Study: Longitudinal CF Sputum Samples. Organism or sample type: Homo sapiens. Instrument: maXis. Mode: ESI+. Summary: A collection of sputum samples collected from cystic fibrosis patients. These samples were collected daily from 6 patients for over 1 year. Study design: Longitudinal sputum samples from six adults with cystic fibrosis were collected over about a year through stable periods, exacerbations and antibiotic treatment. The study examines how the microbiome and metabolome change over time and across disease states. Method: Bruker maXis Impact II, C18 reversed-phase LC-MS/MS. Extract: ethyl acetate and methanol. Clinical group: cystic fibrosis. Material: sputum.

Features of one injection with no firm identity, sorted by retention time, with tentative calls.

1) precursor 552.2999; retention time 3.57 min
peaks = {258.1435: (100, "C11H20N3O4+"), 86.1005: 72, 496.3564: 48, 284.1241: (35, "C12H18N3O5+"), 218.1483: (31, "C9H20N3O3+"), 145.0626: 28, 147.1130: (25, "C6H15N2O2+"), 468.3633: 24, 129.1050: 24, 201.1232: (23, "C9H17N2O3+"), 199.1811: (21, "C11H23N2O+"), 225.1700: (21, "C11H21N4O+"), 155.0829: 21, 295.1634: (19, "C15H23N2O4+"), 213.1207: 18, 366.2468: 17, 130.0882: 17, 230.1493: (16, "C10H20N3O3+")}
Best ion formula, uncertain: C26H42N5O8+. Estimated probability 0.56.

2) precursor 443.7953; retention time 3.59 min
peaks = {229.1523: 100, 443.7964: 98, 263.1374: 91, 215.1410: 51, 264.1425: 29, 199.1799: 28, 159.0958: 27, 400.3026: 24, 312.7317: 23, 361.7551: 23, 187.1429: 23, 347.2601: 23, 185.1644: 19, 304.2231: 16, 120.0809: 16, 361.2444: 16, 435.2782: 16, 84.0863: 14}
Low-mass fragments fit 120.0809 C8H10N+.

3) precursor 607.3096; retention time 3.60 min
peaks = {263.1375: (100, "C14H19N2O3+"), 215.1402: (29, "C10H19N2O3+"), 277.1145: (28, "C9H17N4O6+"), 120.0843: 27, 201.1225: (26, "C9H17N2O3+"), 242.1508: 24, 329.1426: 24, 86.1008: 22, 343.1564: (21, "C9H23N6O8+"), 185.1298: 21, 157.1318: 20, 202.0823: (20, "C7H12N3O4+"), 201.0879: 19, 183.1184: 18, 264.1378: (16, "C18H18NO+"), 378.1592: (16, "C13H24N5O8+"), 102.0574: 16, 228.1334: (15, "C10H18N3O3+")}
C28H43N6O9+; most likely C28H42N6O9 as [M+H]+. No structure assigned. This scan alone may not settle the call. Estimated probability 0.75.

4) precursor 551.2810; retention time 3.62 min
peaks = {201.1229: (100, "C9H17N2O3+"), 306.1421: 24, 215.1405: 22, 120.0826: 21, 229.1173: 17, 207.1133: (13, "C11H15N2O2+"), 166.0887: 13, 202.1262: 11, 289.1176: 10, 86.1008: 9, 307.1487: 8, 115.0932: 8, 260.1453: 8, 129.1053: 7, 243.1349: 7, 169.1356: 7, 113.0752: 7, 141.1022: (6, "C7H13N2O+")}
Best ion formula, uncertain: C25H39N6O8+. Estimated probability 0.57.
Ranked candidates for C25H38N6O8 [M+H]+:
  CCC(C)C(NC(=O)C(N)CC(=O)O)C(=O)NC(Cc1ccccc1)C(=O)NC(CCCNC(N)=O)C(=O)O (in silico): 0.05
  CCC(C)C(N)C(=O)NC(CC(=O)O)C(=O)NC(CCCNC(N)=O)C(=O)NC(Cc1ccccc1)C(=O)O (in silico): 0.05
  CCC(C)C(NC(=O)C(N)CC(N)=O)C(=O)NC(C)C(=O)NC(CO)C(=O)NC(Cc1ccccc1)C(=O)O: 0.04
  not listed: 0.86

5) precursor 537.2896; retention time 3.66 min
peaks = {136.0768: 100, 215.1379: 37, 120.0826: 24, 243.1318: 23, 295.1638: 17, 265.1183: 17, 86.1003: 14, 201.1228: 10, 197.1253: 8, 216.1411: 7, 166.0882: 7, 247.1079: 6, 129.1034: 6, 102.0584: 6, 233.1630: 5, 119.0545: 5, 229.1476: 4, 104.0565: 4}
Composition C26H41N4O8+; not identified further. This scan alone may not settle the call.

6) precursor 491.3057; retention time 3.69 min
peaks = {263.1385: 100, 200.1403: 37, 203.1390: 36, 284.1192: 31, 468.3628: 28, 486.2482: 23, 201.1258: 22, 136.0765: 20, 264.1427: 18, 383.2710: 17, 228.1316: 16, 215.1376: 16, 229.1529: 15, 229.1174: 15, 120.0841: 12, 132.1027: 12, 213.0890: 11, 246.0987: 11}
Low-mass fragments fit 136.0765 C8H10NO+, 132.1027 C6H14NO2+.

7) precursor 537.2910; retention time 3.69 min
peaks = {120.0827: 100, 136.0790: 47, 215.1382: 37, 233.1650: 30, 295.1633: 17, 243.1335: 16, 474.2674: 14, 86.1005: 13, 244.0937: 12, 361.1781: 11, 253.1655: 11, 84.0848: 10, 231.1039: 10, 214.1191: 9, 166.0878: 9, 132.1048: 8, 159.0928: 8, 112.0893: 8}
Composition C26H41N4O8+; not identified further. This scan alone may not settle the call. Much of the strong signal is not assigned to this ion.

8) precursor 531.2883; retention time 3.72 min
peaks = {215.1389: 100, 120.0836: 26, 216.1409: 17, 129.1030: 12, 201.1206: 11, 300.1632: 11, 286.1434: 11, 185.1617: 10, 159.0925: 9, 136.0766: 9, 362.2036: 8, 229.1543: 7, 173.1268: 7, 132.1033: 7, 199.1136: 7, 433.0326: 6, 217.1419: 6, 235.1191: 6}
Low-mass fragments fit 136.0766 C8H10NO+, 129.1030 C6H13N2O+.

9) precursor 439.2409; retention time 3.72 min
peaks = {201.1228: (100, "C9H17N2O3+"), 120.0829: 26, 136.0768: 18, 243.1087: 14, 260.1941: 13, 141.1033: 13, 390.1735: 11, 147.1156: (11, "C11H15+"), 215.1352: 11, 86.1010: 10, 229.1154: 10, 372.1649: 9, 183.1143: 9, 130.0884: 9, 202.1252: 8, 234.1233: 8, 373.1483: 8, 262.1176: 8}
Best ion formula, uncertain: C22H35N2O7+. This scan alone may not settle the call. Estimated probability 0.73.

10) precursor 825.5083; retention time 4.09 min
peaks = {486.2537: 100, 397.2044: 19, 825.5063: (19, "C39H69N8O11+ precursor"), 487.2583: 15, 227.1753: (13, "C12H23N2O2+"), 599.3362: 10, 284.1231: 9, 623.3732: 8, 369.2154: 8, 624.3743: 5, 243.1347: 4, 736.4616: (4, "C36H62N7O9+"), 511.2938: 4, 601.3512: 4, 737.4559: 4, 600.3399: 3, 510.2970: 3, 370.2056: 3}
Best ion formula, uncertain: C39H69N8O11+. Estimated probability 0.76.

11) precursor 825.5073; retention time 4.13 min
peaks = {486.2538: 100, 397.2064: 28, 284.1232: 22, 487.2572: 22, 825.5060: (20, "C39H69N8O11+ precursor"), 599.3398: 16, 227.1759: (12, "C12H23N2O2+"), 623.3735: 8, 369.2120: 7, 398.2096: 5, 736.4614: (5, "C36H62N7O9+"), 510.2911: 5, 600.3412: 4, 488.2599: 4, 199.1812: 4, 468.2411: 3}
Best ion formula, uncertain: C39H69N8O11+. Estimated probability 0.76.

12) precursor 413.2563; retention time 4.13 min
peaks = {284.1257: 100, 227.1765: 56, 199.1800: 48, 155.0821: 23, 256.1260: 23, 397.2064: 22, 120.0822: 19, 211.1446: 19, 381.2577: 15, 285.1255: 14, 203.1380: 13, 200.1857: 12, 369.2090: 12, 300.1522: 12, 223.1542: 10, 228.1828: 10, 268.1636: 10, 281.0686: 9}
Not annotated.

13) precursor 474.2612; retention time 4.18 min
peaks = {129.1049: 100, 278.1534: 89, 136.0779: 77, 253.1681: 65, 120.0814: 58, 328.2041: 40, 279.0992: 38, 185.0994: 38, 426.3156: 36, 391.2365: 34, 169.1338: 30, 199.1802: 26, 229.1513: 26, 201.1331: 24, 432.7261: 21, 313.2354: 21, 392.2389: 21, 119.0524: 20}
Mass differences fit C6H10O4 to 328.2041. Low-mass fragments fit 120.0814 C8H10N+.

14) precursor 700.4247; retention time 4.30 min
peaks = {215.1398: (100, "C10H19N2O3+"), 229.1154: (68, "C5H17N4O6+"), 316.1275: 43, 120.0828: 40, 382.1761: 31, 470.2543: (31, "C16H36N7O9+"), 342.2020: 28, 201.1264: (27, "C14H17O+"), 456.2439: (26, "C20H34N5O7+"), 583.3516: 24, 341.2223: (21, "C21H29N2O2+"), 372.1827: 20, 468.2073: 20, 569.3365: 19, 159.0895: 19, 410.2502: 18, 86.1025: 17, 242.1536: (16, "C16H20NO+")}
C32H58N7O10+; most likely C32H57N7O10 as [M+H]+. No structure assigned. This scan alone may not settle the call. Estimated probability 0.82.

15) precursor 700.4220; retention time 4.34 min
peaks = {229.1175: 100, 242.1492: (62, "C11H20N3O3+"), 342.2019: 60, 470.2627: (48, "C21H36N5O7+"), 201.1244: (39, "C9H17N2O3+"), 359.2395: 39, 698.4001: 29, 229.1558: (27, "C11H21N2O3+"), 555.3520: 23, 341.2142: 22, 197.1300: 21, 471.2627: (20, "C18H39N4O10+"), 159.0924: (20, "C10H11N2+"), 261.1617: (18, "C20H21+"), 383.2296: 17, 464.2462: 15, 333.0905: 15, 243.1738: (14, "C17H23O+")}
Composition C32H58N7O10+; not identified further. This scan alone may not settle the call. Estimated probability 0.92.

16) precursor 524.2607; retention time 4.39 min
peaks = {263.1407: (100, "C19H19O+"), 120.0844: 41, 279.1735: (24, "C20H23O+"), 442.4742: 16, 443.2296: 15, 264.1346: 12, 200.1207: 11, 516.2438: 11, 199.1032: 11, 330.1466: (11, "C22H20NO2+"), 338.8299: 10, 120.0687: 10, 392.7829: 10, 383.2257: 10, 275.1564: 10, 130.0688: 10, 453.2568: 10, 338.2589: 10}
Best ion formula, uncertain: C30H38NO7+. This scan alone may not settle the call. Estimated probability 0.72.
Ranked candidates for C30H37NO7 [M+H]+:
  Curtachalasin G, C=C1C(O)C2=CC3CC(C)C(O)(C(C)=O)C(O)C3C(OC(C)=O)C23C(=O)NC(Cc2ccccc2)C3C1C: 0.24
  not listed: 0.76

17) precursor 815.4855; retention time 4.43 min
peaks = {228.1344: (100, "C10H18N3O3+"), 684.3937: 71, 553.2947: 71, 200.1393: (48, "C9H18N3O2+"), 571.3036: 44, 231.0989: (40, "C10H11N6O+"), 344.1787: 37, 341.2150: 36, 442.2621: 31, 424.2517: 23, 554.2952: 21, 458.2219: 19, 229.1416: 18, 342.2222: 17, 685.4007: 16, 159.0939: 14, 572.3039: 14, 345.1789: 13}
Best ion formula, uncertain: C37H67N8O12+. Estimated probability 0.56.

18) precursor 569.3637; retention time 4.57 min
peaks = {229.1538: (100, "C11H21N2O3+"), 201.1244: (38, "C9H17N2O3+"), 229.1186: 24, 342.2006: (22, "C16H28N3O5+"), 202.1290: 16, 440.3209: (14, "C22H42N5O4+"), 242.1498: (14, "C11H20N3O3+"), 471.2611: 12, 227.1760: (11, "C12H23N2O2+"), 183.1518: 11, 86.0999: 10, 456.3181: (10, "C22H42N5O5+"), 551.3552: (9, "C27H47N6O6+"), 129.1030: (9, "C6H13N2O+"), 228.1675: 7, 470.3000: 7, 569.3566: 7, 328.2201: 7}
Best ion formula, uncertain: C27H49N6O7+. This scan alone may not settle the call. Estimated probability 0.80.

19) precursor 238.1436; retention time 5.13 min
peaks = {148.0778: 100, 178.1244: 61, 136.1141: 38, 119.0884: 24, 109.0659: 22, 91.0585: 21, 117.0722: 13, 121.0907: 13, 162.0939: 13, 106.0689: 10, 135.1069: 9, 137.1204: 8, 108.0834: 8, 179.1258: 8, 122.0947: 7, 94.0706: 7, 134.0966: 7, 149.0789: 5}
Best ion formula, uncertain: C13H20NO3+. This scan alone may not settle the call. Much of the strong signal is not assigned to this ion.

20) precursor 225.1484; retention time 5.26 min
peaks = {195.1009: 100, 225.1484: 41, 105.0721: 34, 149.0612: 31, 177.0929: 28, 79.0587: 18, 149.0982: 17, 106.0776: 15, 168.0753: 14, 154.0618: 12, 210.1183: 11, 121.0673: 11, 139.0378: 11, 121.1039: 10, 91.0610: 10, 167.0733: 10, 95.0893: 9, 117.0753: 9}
Best ion formula, uncertain: C13H21O3+. Much of the strong signal is not assigned to this ion.

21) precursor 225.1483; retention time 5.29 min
peaks = {195.1020: (100, "C11H15O3+"), 149.0983: 41, 177.0910: (36, "C11H13O2+"), 210.1241: 31, 225.1473: (28, "C13H21O3+ precursor"), 121.1046: 18, 105.0724: 17, 131.0858: (15, "C10H11+"), 121.0664: 14, 123.0835: 12, 150.1019: 11, 196.1042: 10, 91.0574: 10, 168.0796: 10, 209.1146: 9, 79.0592: 9, 109.0651: (9, "C7H9O+"), 211.1314: (9, "C12H19O3+")}
Best ion formula, uncertain: C13H21O3+. Estimated probability 0.83.

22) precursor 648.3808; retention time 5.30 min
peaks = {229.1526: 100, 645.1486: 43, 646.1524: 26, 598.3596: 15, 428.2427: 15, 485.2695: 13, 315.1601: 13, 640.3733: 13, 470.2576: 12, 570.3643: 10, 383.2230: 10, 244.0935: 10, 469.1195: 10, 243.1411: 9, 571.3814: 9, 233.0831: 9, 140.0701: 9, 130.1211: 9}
Not annotated.

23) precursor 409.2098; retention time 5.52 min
peaks = {190.0501: (100, "C10H8NO3+"), 172.0411: 37, 335.1419: 20, 191.0514: 18, 159.0970: 10, 234.8558: 9, 84.9609: 9, 144.0413: 8, 279.1495: (8, "C18H19N2O+"), 245.0652: 8, 173.0425: 7, 287.0150: 7, 167.1155: 7, 202.1555: 7, 316.6551: 7, 180.1086: 6, 335.1823: 6, 353.1384: 6}
C24H29N2O4+; most likely C24H28N2O4 as [M+H]+. No structure assigned. This scan alone may not settle the call. Estimated probability 0.74.

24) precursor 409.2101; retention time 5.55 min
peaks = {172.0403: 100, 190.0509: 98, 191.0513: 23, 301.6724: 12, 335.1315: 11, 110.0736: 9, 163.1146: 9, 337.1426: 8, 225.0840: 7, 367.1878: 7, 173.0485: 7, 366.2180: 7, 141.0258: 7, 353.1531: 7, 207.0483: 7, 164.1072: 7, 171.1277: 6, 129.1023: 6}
Best ion formula, uncertain: C24H29N2O4+. This scan alone may not settle the call.

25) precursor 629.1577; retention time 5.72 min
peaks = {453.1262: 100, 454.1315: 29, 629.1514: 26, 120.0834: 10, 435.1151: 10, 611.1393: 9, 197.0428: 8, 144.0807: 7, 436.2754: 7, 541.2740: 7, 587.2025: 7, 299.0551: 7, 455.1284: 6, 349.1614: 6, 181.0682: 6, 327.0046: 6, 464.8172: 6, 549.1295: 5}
Mass differences fit C6H8O6 to 453.1262. Low-mass fragments fit 144.0807 C10H10N+.
